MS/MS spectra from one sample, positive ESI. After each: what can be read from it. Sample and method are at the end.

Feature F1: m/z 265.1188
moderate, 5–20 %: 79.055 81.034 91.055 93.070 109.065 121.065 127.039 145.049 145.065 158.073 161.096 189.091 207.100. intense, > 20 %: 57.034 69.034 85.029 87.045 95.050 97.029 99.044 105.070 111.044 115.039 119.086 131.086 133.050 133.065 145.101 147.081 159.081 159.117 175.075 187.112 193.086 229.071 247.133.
By mass alone: 159.117 C12H15+, 145.101 C11H13+, 131.086 C10H11+, 119.086 C9H11+, 115.039 C5H7O3+, 105.070 C8H9+, 93.070 C7H9+, 91.055 C7H7+, 87.045 C4H7O2+, 85.029 C4H5O2+, 81.034 C5H5O+, 79.055 C6H7+, 69.034 C4H5O+, 57.034 C3H5O+. No formula scored well. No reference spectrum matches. RT 2.8 min.

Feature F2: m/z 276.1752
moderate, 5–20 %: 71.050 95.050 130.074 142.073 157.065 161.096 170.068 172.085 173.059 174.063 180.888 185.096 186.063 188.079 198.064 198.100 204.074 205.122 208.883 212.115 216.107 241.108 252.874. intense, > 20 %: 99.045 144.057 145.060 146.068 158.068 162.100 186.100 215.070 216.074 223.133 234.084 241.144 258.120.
By mass alone: 71.050 C4H7O+. No formula scored well. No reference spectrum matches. RT 2.8 min.

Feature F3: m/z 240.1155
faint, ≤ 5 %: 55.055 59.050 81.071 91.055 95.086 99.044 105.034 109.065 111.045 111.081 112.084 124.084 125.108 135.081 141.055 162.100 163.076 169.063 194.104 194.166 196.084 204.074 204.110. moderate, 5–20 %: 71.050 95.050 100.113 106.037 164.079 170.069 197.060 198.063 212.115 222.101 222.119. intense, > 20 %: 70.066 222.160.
By mass alone: 100.113 C6H14N+, 95.050 C6H7O+, 71.050 C4H7O+, 70.066 C4H8N+. No formula scored well. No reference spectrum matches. RT 2.8 min.

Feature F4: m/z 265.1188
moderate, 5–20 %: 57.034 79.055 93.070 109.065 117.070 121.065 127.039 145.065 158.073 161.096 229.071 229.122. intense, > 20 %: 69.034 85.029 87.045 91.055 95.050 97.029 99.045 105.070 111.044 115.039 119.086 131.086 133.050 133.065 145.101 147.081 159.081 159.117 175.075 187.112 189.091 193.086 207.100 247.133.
Likely Phenylacetylglutamine, NC(=O)CCC(NC(=O)Cc1ccccc1)C(=O)O (C13H16N2O4, [M+H]+). Class: Carboxylic acids and derivatives. A better scan would help confirm this. Confidence 0.72. RT 2.8 min.
Peak formulas, by exact mass: 57.034 C3H5O+ | 69.034 C4H5O+ loss of C9H12N2O3 | 79.055 C6H7+ loss of C7H10N2O4 | 85.029 C4H5O2+ loss of C9H12N2O2 | 87.045 C4H7O2+ loss of C9H10N2O2 | 91.055 C7H7+ benzyl/tropylium | 93.070 C7H9+ loss of C6H8N2O4 | 95.050 C6H7O+ loss of C7H10N2O3 | 97.029 C5H5O2+ loss of C8H12N2O2 | 99.045 C5H7O2+ loss of C8H10N2O2 | 105.070 C8H9+ loss of C5H8N2O4 | 109.065 C7H9O+ loss of C6H8N2O3 | 111.044 C6H7O2+ loss of C7H10N2O2 | 115.039 C5H7O3+ loss of C8H10N2O | 117.070 C9H9+ loss of C4H8N2O4 | 119.086 C9H11+ loss of C4H6N2O4 | 121.065 C8H9O+ loss of C5H8N2O3 | 127.039 C6H7O3+ loss of C7H10N2O | 131.086 C10H11+ loss of C3H6N2O4 | 133.050 C5H9O4+ loss of C8H8N2 | 133.065 C9H9O+ loss of C4H8N2O3 | 145.065 C10H9O+ loss of C3H8N2O3 | 145.101 C11H13+ loss of C2H4N2O4 | 147.081 C10H11O+ loss of C3H6N2O3 | 158.073 C11H10O+• | 159.081 C11H11O+ loss of C2H6N2O3 | 159.117 C12H15+ loss of CH2N2O4 | 161.096 C11H13O+ loss of C2H4N2O3 | 175.075 C11H11O2+ loss of C2H6N2O2 | 189.091 C12H13O2+ loss of CH4N2O2 | 193.086 C11H13O3+ loss of C2H4N2O
Structure candidates for C13H16N2O4 [M+H]+, most likely first: Phenylacetylglutamine, NC(=O)CCC(NC(=O)Cc1ccccc1)C(=O)O: 0.72 | something else: 0.28

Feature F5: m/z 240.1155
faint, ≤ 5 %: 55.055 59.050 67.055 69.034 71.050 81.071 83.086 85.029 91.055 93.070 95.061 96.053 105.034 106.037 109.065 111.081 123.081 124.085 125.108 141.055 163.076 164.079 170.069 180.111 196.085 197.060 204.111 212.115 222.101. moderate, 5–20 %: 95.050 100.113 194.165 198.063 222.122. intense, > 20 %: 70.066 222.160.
By mass alone: 100.113 C6H14N+, 70.066 C4H8N+. No formula scored well. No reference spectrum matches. RT 2.8 min.

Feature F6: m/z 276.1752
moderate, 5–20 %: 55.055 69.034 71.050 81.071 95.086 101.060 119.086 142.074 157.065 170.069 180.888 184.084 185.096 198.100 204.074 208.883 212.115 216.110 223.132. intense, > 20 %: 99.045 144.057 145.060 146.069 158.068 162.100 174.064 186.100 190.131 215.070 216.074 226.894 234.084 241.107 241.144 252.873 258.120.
By mass alone: 119.086 C9H11+, 95.086 C7H11+, 81.071 C6H9+, 71.050 C4H7O+, 69.034 C4H5O+, 55.055 C4H7+. No formula scored well. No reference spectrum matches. RT 2.8 min.

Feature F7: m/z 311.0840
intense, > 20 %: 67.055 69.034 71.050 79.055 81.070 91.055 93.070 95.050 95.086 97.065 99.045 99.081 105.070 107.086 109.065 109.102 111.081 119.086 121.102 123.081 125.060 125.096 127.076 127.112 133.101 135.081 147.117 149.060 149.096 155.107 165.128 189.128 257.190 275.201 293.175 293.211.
Formula candidates: C18H16O3P+ 0.56; C19H16ClO2+ 0.14. If right, neutral C18H15O3P, [M+H]+. Assuming C18H16O3P+: fragments: 119.086 C9H11+, 107.086 C8H11+, 105.070 C8H9+, 93.070 C7H9+, 91.055 C7H7+, 81.070 C6H9+, 79.055 C6H7+, 67.055 C5H7+. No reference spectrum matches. RT 2.8 min.

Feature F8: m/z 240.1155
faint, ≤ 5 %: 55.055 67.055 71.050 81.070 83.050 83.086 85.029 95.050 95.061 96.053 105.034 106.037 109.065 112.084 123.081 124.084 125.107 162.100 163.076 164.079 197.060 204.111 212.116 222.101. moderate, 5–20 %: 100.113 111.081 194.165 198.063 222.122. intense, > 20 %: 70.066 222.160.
By mass alone: 100.113 C6H14N+, 70.066 C4H8N+. No formula scored well. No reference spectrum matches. RT 2.8 min.

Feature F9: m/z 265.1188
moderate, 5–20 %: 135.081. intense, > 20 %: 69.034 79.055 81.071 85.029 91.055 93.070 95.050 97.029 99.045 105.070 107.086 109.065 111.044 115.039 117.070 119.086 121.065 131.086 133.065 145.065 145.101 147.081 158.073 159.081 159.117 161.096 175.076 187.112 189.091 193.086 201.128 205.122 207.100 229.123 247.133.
The ion is C13H17N2O4+. Confidence 0.93. RT 2.8 min.
Peak formulas, by exact mass: 69.034 C4H5O+ loss of C9H12N2O3 | 79.055 C6H7+ loss of C7H10N2O4 | 81.071 C6H9+ loss of C7H8N2O4 | 85.029 C4H5O2+ loss of C9H12N2O2 | 91.055 C7H7+ loss of C6H10N2O4 | 93.070 C7H9+ loss of C6H8N2O4 | 95.050 C6H7O+ loss of C7H10N2O3 | 97.029 C5H5O2+ loss of C8H12N2O2 | 99.045 C5H7O2+ loss of C8H10N2O2 | 105.070 C8H9+ loss of C5H8N2O4 | 107.086 C8H11+ loss of C5H6N2O4 | 109.065 C7H9O+ loss of C6H8N2O3 | 111.044 C6H7O2+ loss of C7H10N2O2 | 115.039 C5H7O3+ loss of C8H10N2O | 117.070 C9H9+ loss of C4H8N2O4 | 119.086 C9H11+ loss of C4H6N2O4 | 121.065 C8H9O+ loss of C5H8N2O3 | 131.086 C10H11+ loss of C3H6N2O4 | 133.065 C9H9O+ loss of C4H8N2O3 | 135.081 C9H11O+ loss of C4H6N2O3 | 145.065 C10H9O+ loss of C3H8N2O3 | 145.101 C11H13+ loss of C2H4N2O4 | 147.081 C10H11O+ loss of C3H6N2O3 | 158.073 C11H10O+• | 159.081 C11H11O+ loss of C2H6N2O3 | 159.117 C12H15+ loss of CH2N2O4 | 161.096 C11H13O+ loss of C2H4N2O3 | 175.076 C11H11O2+ loss of C2H6N2O2 | 189.091 C12H13O2+ loss of CH4N2O2 | 193.086 C11H13O3+ loss of C2H4N2O

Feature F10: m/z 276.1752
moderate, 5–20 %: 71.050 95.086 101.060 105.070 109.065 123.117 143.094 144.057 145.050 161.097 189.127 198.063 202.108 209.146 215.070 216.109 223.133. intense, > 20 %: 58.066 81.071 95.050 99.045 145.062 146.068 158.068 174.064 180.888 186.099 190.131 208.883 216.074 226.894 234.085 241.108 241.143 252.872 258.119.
By mass alone: 123.117 C9H15+, 105.070 C8H9+, 101.060 C5H9O2+, 95.086 C7H11+, 81.071 C6H9+, 71.050 C4H7O+, 58.066 C3H8N+. No formula scored well. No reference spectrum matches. RT 2.8 min.

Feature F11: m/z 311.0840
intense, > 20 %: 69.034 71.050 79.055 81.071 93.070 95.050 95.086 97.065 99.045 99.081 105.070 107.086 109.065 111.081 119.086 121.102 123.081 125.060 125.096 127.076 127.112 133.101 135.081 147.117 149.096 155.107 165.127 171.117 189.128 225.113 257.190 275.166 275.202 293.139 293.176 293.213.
By mass alone: 119.086 C9H11+, 107.086 C8H11+, 105.070 C8H9+, 99.081 C6H11O+, 97.065 C6H9O+, 95.086 C7H11+, 93.070 C7H9+, 81.071 C6H9+, 79.055 C6H7+, 71.050 C4H7O+, 69.034 C4H5O+. No formula scored well. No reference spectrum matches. RT 2.8 min.

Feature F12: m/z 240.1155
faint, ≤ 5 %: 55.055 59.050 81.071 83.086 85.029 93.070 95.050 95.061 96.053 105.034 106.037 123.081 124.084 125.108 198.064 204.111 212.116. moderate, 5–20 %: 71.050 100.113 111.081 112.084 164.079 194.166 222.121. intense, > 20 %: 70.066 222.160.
By mass alone: 100.113 C6H14N+, 71.050 C4H7O+, 70.066 C4H8N+. No formula scored well. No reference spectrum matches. RT 2.8 min.

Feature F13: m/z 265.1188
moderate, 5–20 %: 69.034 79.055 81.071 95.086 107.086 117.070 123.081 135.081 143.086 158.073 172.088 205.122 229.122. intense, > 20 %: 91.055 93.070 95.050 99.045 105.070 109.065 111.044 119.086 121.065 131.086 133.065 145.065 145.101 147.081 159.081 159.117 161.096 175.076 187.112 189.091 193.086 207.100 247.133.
The ion is C13H17N2O4+. Confidence 0.93. RT 2.8 min.
Peak formulas, by exact mass: 69.034 C4H5O+ loss of C9H12N2O3 | 79.055 C6H7+ loss of C7H10N2O4 | 81.071 C6H9+ loss of C7H8N2O4 | 91.055 C7H7+ loss of C6H10N2O4 | 93.070 C7H9+ loss of C6H8N2O4 | 95.050 C6H7O+ loss of C7H10N2O3 | 95.086 C7H11+ loss of C6H6N2O4 | 99.045 C5H7O2+ loss of C8H10N2O2 | 105.070 C8H9+ loss of C5H8N2O4 | 107.086 C8H11+ loss of C5H6N2O4 | 109.065 C7H9O+ loss of C6H8N2O3 | 111.044 C6H7O2+ loss of C7H10N2O2 | 117.070 C9H9+ loss of C4H8N2O4 | 119.086 C9H11+ loss of C4H6N2O4 | 121.065 C8H9O+ loss of C5H8N2O3 | 123.081 C8H11O+ loss of C5H6N2O3 | 131.086 C10H11+ loss of C3H6N2O4 | 133.065 C9H9O+ loss of C4H8N2O3 | 135.081 C9H11O+ loss of C4H6N2O3 | 143.086 C11H11+ loss of C2H6N2O4 | 145.065 C10H9O+ loss of C3H8N2O3 | 145.101 C11H13+ loss of C2H4N2O4 | 147.081 C10H11O+ loss of C3H6N2O3 | 158.073 C11H10O+• | 159.081 C11H11O+ loss of C2H6N2O3 | 159.117 C12H15+ loss of CH2N2O4 | 161.096 C11H13O+ loss of C2H4N2O3 | 172.088 C12H12O+• | 175.076 C11H11O2+ loss of C2H6N2O2 | 189.091 C12H13O2+ loss of CH4N2O2 | 193.086 C11H13O3+ loss of C2H4N2O

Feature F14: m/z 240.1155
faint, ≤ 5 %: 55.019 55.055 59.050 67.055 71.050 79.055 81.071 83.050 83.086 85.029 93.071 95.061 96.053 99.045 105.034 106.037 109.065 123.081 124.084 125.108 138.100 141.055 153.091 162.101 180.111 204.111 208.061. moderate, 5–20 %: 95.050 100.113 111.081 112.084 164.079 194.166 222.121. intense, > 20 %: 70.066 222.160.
By mass alone: 100.113 C6H14N+, 70.066 C4H8N+. No formula scored well. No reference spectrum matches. RT 2.8 min.

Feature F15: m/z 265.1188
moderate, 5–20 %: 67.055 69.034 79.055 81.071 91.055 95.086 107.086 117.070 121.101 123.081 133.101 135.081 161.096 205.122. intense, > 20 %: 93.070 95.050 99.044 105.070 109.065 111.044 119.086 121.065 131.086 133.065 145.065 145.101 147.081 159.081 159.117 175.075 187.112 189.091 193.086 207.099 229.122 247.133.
The ion is C13H17N2O4+. Confidence 0.93. RT 2.9 min.
Peak formulas, by exact mass: 67.055 C5H7+ loss of C8H10N2O4 | 69.034 C4H5O+ loss of C9H12N2O3 | 79.055 C6H7+ loss of C7H10N2O4 | 81.071 C6H9+ loss of C7H8N2O4 | 91.055 C7H7+ loss of C6H10N2O4 | 93.070 C7H9+ loss of C6H8N2O4 | 95.050 C6H7O+ loss of C7H10N2O3 | 95.086 C7H11+ loss of C6H6N2O4 | 99.044 C5H7O2+ loss of C8H10N2O2 | 105.070 C8H9+ loss of C5H8N2O4 | 107.086 C8H11+ loss of C5H6N2O4 | 109.065 C7H9O+ loss of C6H8N2O3 | 111.044 C6H7O2+ loss of C7H10N2O2 | 117.070 C9H9+ loss of C4H8N2O4 | 119.086 C9H11+ loss of C4H6N2O4 | 121.065 C8H9O+ loss of C5H8N2O3 | 121.101 C9H13+ loss of C4H4N2O4 | 123.081 C8H11O+ loss of C5H6N2O3 | 131.086 C10H11+ loss of C3H6N2O4 | 133.065 C9H9O+ loss of C4H8N2O3 | 133.101 C10H13+ loss of C3H4N2O4 | 135.081 C9H11O+ loss of C4H6N2O3 | 145.065 C10H9O+ loss of C3H8N2O3 | 145.101 C11H13+ loss of C2H4N2O4 | 147.081 C10H11O+ loss of C3H6N2O3 | 159.081 C11H11O+ loss of C2H6N2O3 | 159.117 C12H15+ loss of CH2N2O4 | 161.096 C11H13O+ loss of C2H4N2O3 | 175.075 C11H11O2+ loss of C2H6N2O2 | 189.091 C12H13O2+ loss of CH4N2O2 | 193.086 C11H13O3+ loss of C2H4N2O

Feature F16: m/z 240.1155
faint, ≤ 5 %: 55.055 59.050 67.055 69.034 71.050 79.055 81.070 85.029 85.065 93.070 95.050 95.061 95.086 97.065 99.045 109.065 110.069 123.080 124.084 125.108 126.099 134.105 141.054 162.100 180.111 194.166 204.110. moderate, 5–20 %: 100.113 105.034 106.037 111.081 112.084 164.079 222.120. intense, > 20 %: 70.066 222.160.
By mass alone: 100.113 C6H14N+, 70.066 C4H8N+. No formula scored well. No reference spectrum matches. RT 2.9 min.

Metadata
Source given for the study: chemicals
MS platform: Q Exactive Plus
Study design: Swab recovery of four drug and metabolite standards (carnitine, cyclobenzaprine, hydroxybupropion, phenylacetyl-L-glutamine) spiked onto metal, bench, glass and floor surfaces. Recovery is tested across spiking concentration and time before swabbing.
Time: 45 min
Dose: 0.0005 uM
Material: hydroxybupropion
Setting: Metal surface
Study: Swabbing Project Massive Documents data
Tags: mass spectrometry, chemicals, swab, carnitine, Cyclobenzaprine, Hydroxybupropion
